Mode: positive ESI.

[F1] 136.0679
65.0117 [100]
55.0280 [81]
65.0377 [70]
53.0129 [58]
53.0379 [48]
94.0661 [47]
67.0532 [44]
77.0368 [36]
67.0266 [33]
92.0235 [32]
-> No formula scored well. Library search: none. tR 0.4 min.

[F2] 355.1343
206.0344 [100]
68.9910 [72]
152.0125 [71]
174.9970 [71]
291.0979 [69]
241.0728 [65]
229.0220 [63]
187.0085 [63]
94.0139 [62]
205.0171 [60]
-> Ion formula C15H24NaO8+; adduct and structure open. This scan alone may not settle the call. Much of the strong signal is not assigned to this ion. tR 1.6 min.

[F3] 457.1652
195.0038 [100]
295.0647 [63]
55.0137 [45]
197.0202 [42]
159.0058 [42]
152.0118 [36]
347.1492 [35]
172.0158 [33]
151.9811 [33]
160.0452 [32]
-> No formula scored well. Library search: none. tR 1.6 min.

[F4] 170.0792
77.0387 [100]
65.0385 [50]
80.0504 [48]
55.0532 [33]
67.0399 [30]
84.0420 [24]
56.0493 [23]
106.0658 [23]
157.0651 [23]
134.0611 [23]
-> Best ion formula, uncertain: C8H12NO3+. tR 0.4 min.
Peaks:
m/z 55.0532 C4H7+
m/z 56.0493 C3H6N+
m/z 65.0385 C5H5+
m/z 77.0387 C6H5+ loss of C2H7NO3
m/z 80.0504 C5H6N+ loss of C3H6O3
m/z 106.0658 C7H8N+ loss of CH2O2 + H2O
m/z 134.0611 C8H8NO+ loss of 2 H2O
Chance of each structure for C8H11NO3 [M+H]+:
pyridoxine, Cc1ncc(CO)c(CO)c1O (26%)
something else (74%)

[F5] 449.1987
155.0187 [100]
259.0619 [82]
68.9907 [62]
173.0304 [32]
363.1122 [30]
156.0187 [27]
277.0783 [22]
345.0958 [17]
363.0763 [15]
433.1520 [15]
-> Ion formula C20H33O11+; adduct and structure open. This scan alone may not settle the call. Much of the strong signal is not assigned to this ion. tR 1.7 min.

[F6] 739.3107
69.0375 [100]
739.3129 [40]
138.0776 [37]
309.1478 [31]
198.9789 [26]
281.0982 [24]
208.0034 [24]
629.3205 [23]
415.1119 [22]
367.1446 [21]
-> No formula scored well. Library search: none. tR 2.6 min.

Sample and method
Organism: Antarctic bacteria
Instrument: Agilent QTOF
Study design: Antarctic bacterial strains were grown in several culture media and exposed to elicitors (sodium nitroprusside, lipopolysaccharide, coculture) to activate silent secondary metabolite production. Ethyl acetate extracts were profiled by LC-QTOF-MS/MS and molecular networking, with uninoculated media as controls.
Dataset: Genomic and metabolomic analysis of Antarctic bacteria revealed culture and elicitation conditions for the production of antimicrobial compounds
